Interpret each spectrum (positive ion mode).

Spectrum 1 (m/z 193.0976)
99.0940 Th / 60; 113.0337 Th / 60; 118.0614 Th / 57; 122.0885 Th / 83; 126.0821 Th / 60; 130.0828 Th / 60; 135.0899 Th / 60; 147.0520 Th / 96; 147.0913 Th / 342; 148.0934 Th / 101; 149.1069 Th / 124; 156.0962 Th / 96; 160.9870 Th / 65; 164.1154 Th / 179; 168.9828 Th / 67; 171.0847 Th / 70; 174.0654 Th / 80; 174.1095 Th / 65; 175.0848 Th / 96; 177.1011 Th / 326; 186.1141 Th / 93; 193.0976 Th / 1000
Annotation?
The ion is C10H13N2O2+. This scan alone may not settle the call. Retention time: 0.7 min.

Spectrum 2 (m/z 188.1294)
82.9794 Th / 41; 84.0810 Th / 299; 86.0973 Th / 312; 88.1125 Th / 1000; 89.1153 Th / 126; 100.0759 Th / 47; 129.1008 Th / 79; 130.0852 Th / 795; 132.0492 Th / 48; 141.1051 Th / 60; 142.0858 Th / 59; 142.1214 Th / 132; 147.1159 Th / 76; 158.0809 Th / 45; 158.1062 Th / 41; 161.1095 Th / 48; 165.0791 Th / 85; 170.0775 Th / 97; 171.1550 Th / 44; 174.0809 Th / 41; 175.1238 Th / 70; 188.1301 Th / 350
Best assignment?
Small ions: 147.1159 C11H15+, 88.1125 C5H14N+, 84.0810 C5H10N+. Commonly read as 84.0810 (lysine or pipecolate immonium), though other structures fit. Retention time: 0.6 min.

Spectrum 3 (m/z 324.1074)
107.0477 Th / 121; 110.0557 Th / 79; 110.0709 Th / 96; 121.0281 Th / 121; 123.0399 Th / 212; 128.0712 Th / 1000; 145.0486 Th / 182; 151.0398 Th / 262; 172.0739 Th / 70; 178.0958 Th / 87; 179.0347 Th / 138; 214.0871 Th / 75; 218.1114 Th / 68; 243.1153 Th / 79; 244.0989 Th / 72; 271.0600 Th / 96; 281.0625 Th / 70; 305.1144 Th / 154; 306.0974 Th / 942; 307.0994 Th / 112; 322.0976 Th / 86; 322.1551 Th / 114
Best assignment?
Precursor loses H2O to 306.0974, C8H13NO5 to 121.0281. Small ions: 110.0709 C5H8N3+. Retention time: 0.6 min.

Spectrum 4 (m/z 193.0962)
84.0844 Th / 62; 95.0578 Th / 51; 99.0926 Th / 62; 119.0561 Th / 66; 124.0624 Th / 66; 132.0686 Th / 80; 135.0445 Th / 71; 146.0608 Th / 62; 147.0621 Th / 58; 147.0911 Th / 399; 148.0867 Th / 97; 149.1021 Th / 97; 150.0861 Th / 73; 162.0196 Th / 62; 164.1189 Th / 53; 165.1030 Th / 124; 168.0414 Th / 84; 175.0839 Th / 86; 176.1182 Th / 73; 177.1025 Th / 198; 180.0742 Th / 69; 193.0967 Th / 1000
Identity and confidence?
Ion formula probably C10H13N2O2+. Retention time: 0.7 min.

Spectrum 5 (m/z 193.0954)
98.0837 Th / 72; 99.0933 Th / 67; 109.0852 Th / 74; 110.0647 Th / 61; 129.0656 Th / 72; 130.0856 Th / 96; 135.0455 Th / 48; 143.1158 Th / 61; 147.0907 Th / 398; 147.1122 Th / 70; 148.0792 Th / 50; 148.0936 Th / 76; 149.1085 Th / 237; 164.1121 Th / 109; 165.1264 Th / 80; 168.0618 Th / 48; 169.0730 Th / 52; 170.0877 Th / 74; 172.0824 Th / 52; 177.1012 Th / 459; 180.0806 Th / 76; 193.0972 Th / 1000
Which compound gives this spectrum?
Precursor loses CH2O2 to 147.0907. Small ions: 147.0907 C9H11N2+, 129.0656 C5H9N2O2+. Retention time: 0.7 min.

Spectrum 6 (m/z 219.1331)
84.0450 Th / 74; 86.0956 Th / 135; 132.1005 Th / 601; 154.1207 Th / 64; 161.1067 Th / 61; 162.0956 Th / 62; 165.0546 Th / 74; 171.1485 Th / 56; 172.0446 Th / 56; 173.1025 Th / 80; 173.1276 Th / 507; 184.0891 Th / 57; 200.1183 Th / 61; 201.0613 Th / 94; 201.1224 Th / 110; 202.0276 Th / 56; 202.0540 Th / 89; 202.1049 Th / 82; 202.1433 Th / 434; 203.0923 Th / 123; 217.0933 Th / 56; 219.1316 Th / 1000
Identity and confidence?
Precursor loses H2O to 201.1224, CH2O2 to 173.1276. Small ions: 173.1025 C6H13N4O2+, 86.0956 C5H12N+. Commonly read as 86.0956 (leucine or isoleucine immonium), though other structures fit. Retention time: 0.8 min.

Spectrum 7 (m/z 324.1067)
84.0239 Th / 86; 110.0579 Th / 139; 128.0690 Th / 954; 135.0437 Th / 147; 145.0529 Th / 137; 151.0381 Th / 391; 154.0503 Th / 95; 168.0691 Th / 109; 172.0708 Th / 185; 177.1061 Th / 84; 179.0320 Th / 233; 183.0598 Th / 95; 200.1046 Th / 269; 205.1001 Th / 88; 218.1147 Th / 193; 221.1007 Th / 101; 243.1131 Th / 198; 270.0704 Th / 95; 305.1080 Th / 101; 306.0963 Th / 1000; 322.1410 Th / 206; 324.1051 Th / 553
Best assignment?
Tentative formulas, best first: C14H15N5NaO3+ 0.09. Precursor loses H2O to 306.0963. Small ions: 172.0708 C6H10N3O3+, 154.0503 C7H8NO3+. Retention time: 0.6 min.

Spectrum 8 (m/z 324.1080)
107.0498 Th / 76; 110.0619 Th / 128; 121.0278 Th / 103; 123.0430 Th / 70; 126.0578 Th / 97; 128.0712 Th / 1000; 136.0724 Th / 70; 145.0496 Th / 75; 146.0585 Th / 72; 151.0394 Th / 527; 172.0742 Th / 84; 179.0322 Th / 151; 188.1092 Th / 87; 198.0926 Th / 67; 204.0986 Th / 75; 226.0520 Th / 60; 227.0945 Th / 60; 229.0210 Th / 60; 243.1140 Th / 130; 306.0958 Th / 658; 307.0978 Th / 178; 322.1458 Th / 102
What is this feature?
Precursor loses H2O to 306.0958, C8H13NO5 to 121.0278. Retention time: 0.6 min.

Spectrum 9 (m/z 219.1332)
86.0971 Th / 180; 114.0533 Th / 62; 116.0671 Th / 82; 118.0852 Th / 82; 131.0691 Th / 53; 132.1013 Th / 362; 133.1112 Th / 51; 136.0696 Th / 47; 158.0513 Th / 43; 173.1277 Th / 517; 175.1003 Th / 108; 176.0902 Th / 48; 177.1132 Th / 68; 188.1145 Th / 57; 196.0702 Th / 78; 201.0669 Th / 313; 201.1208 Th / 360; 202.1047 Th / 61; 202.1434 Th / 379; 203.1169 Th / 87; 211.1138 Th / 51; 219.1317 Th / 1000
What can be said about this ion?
Precursor loses CH2O2 to 173.1277. Small ions: 118.0852 C5H12NO2+. Retention time: 0.8 min.

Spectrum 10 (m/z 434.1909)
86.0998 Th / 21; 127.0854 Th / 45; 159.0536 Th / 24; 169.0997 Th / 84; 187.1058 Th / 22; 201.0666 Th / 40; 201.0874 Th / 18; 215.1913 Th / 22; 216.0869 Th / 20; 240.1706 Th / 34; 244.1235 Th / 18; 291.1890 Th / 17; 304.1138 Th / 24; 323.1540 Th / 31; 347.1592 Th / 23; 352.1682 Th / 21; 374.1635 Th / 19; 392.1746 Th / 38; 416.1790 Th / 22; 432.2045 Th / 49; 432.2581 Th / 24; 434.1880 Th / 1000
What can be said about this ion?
Ion formula probably C25H28N3O2S+. This scan alone may not settle the call. Retention time: 0.7 min.

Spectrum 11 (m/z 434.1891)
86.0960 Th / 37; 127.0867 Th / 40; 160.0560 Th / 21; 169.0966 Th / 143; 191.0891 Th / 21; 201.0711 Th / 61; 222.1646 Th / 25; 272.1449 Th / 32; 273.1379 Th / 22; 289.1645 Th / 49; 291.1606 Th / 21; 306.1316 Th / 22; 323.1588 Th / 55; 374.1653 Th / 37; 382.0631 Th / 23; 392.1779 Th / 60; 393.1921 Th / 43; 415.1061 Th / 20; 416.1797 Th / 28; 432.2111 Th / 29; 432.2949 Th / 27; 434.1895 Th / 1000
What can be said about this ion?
Ion formula probably C25H28N3O2S+. This scan alone may not settle the call. Retention time: 0.7 min.

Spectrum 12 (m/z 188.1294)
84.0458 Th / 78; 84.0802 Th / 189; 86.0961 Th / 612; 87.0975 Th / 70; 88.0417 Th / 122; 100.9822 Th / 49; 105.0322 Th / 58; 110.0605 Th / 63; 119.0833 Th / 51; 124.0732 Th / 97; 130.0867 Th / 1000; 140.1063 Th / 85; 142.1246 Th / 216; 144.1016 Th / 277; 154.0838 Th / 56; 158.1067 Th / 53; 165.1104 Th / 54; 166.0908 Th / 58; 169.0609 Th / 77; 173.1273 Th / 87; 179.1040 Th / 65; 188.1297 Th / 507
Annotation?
Precursor loses CH2O2 to 142.1246. Small ions: 144.1016 C7H14NO2+, 130.0867 C6H12NO2+, 86.0961 C5H12N+, 84.0802 C5H10N+. Commonly read as 86.0961 (leucine or isoleucine immonium), 84.0802 (lysine or pipecolate immonium), though other structures fit. Retention time: 0.5 min.

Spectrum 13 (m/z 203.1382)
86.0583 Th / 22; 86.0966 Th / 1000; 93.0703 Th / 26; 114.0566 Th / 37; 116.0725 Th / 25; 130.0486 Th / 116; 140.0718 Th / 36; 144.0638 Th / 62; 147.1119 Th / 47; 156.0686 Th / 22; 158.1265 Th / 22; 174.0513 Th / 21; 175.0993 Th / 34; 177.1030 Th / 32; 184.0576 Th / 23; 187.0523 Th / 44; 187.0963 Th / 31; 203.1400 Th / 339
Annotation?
Likely formula C9H18N2O3 ([M+H]+, ion C9H19N2O3+). Likely class: Carboxylic acids and derivatives. This scan alone may not settle the call. Estimated probability 0.92. Retention time: 0.6 min.
Candidates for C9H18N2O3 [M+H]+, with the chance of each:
- Leu-ala, CC(C)CC(N)C(=O)NC(C)C(=O)O (20%)
- H-ile-ala-oh, CCC(C)C(N)C(=O)NC(C)C(=O)O (5%)
- something else (75%)

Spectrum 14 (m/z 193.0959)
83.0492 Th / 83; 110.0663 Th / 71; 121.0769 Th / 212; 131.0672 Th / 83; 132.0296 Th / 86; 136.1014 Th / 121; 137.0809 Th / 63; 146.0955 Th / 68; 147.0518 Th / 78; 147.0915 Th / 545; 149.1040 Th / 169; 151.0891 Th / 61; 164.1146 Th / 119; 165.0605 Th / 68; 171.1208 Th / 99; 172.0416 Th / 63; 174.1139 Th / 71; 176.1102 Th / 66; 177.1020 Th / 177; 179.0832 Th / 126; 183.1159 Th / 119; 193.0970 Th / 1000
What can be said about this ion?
Ion formula probably C10H13N2O2+. This scan alone may not settle the call. Retention time: 0.7 min.

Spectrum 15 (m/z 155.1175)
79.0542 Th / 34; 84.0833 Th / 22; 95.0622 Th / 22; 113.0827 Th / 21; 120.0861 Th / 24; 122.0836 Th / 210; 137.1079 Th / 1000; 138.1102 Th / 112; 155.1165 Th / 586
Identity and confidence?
Ion formula probably C8H15N2O+. This ion alone may not settle the call. Estimated probability 0.81. Retention time: 0.7 min.

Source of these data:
Sample origin: Homo sapiens
Instrument: maXis
Study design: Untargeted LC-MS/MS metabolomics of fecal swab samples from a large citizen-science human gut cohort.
Clinical group: unhealthy (not otherwise specified)
Material: feces
Extract: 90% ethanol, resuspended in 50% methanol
Project: AmericanGut3K dataset
